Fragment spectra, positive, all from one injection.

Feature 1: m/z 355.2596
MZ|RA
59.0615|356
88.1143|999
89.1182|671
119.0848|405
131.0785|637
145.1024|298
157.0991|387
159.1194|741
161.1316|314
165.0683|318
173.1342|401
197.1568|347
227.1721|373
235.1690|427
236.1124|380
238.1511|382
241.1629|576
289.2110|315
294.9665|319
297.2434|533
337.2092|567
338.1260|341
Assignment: Fragments with one fitting formula: 145.1024 C11H13+, 59.0615 C2H7N2+. Observed at 1.0 min.

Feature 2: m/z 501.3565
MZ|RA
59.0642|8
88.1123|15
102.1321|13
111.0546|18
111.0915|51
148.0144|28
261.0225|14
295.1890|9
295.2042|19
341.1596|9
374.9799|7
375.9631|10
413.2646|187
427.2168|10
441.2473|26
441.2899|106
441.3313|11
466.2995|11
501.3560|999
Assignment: Fragments with one fitting formula: 111.0915 C6H11N2+, 88.1123 C5H14N+. Observed at 4.2 min.

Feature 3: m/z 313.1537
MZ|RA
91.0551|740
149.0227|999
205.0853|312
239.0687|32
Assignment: Fragments with one fitting formula: 91.0551 C7H7+. Tentative formulas, best first: C18H21N2O3+ (75% of fragment height). Observed at 1.0 min.

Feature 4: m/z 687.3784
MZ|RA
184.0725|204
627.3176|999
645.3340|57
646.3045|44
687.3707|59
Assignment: Tentative formulas, best first: C35H59O11S+ (75% of fragment height). Observed at 4.8 min.

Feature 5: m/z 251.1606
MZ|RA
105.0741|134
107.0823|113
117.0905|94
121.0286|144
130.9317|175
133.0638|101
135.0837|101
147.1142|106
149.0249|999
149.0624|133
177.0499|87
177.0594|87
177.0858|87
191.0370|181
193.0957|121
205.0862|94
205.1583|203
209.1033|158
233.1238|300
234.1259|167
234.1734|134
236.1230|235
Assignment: Best ion formula, uncertain: C10H23N2O5+. This spectrum alone may not be enough to confirm it. Observed at 0.5 min.

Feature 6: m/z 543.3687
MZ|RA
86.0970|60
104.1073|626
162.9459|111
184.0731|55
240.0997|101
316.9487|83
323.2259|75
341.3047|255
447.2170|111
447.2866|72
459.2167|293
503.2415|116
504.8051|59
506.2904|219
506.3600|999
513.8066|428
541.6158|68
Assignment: Fragments with one fitting formula: 104.1073 C5H14NO+, 86.0970 C5H12N+. Observed at 2.4 min.

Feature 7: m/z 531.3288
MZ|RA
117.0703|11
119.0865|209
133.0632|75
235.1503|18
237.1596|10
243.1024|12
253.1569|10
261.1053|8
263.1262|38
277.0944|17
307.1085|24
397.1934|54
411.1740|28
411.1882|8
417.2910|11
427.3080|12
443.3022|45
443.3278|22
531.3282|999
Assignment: Fragments with one fitting formula: 119.0865 C9H11+, 117.0703 C9H9+. Observed at 3.4 min.

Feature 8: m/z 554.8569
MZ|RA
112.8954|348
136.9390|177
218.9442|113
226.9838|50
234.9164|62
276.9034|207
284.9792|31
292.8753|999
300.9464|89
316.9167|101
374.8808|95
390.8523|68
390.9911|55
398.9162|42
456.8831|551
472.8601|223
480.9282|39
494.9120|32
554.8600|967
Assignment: Likely inorganic or metal-containing ion. Observed at 0.4 min.

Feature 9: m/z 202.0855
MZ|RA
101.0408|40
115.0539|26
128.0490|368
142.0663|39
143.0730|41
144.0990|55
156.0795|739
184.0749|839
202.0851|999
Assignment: Neutral losses: H2O to 184.0749, CH2O2 to 156.0795. Fragments with one fitting formula: 128.0490 C9H6N+. Observed at 0.3 min.

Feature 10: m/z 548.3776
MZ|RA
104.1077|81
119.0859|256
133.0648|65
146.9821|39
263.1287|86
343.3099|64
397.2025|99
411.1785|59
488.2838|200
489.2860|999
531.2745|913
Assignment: Fragments with one fitting formula: 119.0859 C9H11+, 104.1077 C5H14NO+. Observed at 2.3 min.

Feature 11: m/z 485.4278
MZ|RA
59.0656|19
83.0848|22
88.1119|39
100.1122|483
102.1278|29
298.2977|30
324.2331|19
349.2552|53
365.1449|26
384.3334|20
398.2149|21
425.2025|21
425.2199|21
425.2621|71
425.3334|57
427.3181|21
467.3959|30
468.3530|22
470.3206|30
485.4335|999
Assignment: Fragments with one fitting formula: 102.1278 C6H16N+, 100.1122 C6H14N+, 88.1119 C5H14N+. Observed at 3.3 min.

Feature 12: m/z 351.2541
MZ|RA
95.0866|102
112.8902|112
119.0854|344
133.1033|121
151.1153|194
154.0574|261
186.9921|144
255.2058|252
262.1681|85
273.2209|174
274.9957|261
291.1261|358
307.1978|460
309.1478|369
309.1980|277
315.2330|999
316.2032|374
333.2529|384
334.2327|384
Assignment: Best ion formula, uncertain: C21H35O4+. Observed at 0.5 min.

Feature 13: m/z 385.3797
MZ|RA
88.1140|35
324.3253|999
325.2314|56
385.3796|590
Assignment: Tentative formulas, best first: C23H49N2O2+ (54% of fragment height). Top candidate: [M+H]+ of C23H48N2O2. Observed at 3.0 min.

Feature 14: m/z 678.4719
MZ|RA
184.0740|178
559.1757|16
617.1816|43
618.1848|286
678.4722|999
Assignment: Best ion formula, uncertain: C35H69NO9P+. Observed at 3.0 min.

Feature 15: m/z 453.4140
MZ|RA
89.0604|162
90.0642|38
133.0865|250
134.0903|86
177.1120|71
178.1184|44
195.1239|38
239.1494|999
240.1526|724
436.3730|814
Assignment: Fragments with one fitting formula: 133.0865 C6H13O3+, 89.0604 C4H9O2+. Observed at 2.5 min.

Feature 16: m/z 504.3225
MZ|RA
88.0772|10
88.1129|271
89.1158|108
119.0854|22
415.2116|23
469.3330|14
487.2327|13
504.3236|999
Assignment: Fragments with one fitting formula: 119.0854 C9H11+, 88.1129 C5H14N+. Observed at 0.7 min.

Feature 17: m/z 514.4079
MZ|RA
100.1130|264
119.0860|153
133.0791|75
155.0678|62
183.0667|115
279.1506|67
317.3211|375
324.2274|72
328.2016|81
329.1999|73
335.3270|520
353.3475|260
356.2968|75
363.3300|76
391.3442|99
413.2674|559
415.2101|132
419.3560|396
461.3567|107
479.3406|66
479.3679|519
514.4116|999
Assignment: Fragments with one fitting formula: 119.0860 C9H11+, 100.1130 C6H14N+. Observed at 3.5 min.

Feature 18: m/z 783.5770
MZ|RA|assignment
184.0729|102|C9H12O4+•
393.2969|727|C22H42NaO4+
413.2661|316|C24H38NaO4+
663.5649|43|C43H76NaO3+
783.5704|999|C46H80NaO8+ precursor
Assignment: Ion C46H80NaO8+, likely [M+Na]+ of C46H80O8; structure open. Observed at 4.2 min.

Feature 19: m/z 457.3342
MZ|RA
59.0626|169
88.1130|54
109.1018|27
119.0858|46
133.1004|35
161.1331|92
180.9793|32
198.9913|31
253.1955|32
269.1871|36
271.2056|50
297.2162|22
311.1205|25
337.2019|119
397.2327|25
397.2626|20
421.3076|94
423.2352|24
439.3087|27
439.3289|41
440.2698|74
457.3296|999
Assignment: Fragments with one fitting formula: 161.1331 C12H17+, 119.0858 C9H11+, 109.1018 C8H13+, 88.1130 C5H14N+. Observed at 0.9 min.

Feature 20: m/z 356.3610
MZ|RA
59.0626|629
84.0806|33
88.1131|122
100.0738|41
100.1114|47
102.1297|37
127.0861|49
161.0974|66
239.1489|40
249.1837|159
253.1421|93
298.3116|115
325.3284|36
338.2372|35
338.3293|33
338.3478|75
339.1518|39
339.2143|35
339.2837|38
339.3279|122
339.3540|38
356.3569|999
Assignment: Fragments with one fitting formula: 100.1114 C6H14N+, 88.1131 C5H14N+, 84.0806 C5H10N+. Observed at 3.7 min.

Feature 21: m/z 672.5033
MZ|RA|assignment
171.1001|28|
227.1256|136|
381.2275|112|
399.2391|301|C21H35O7+
414.2700|12|
467.3739|192|C28H51O5+
483.3692|203|C28H51O6+
547.0293|12|
614.5299|12|
637.4681|375|C37H65O8+
655.2776|25|
655.4655|65|
655.4867|12|
655.5073|15|
672.5032|999|C37H70NO9+ precursor
Assignment: Best ion formula, uncertain: C37H70NO9+. Observed at 3.5 min.

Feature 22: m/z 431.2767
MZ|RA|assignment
105.0690|11|
119.0852|28|C9H11+
133.0643|283|C9H9O+
135.0820|19|
279.1230|42|
297.1329|188|
395.2434|10|
413.2936|11|
415.2143|27|
431.2766|999|C24H40NaO5+ precursor
Assignment: [M+Na]+ of C24H40O5; best candidate, uncertain: cholic acid, CC(CCC(=O)O)C1CCC2C3C(O)CC4CC(O)CCC4(C)C3CC(O)C12C. This ion alone may not settle the call. Observed at 0.5 min.

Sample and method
Species: Rattus norvegicus
Time: 106 week of age
Material: plasma
Method: RP LC-QTOF
Strain: high responder to training (HRT)
Treatment: 8 weeks exercise training
Sex: Female
Study: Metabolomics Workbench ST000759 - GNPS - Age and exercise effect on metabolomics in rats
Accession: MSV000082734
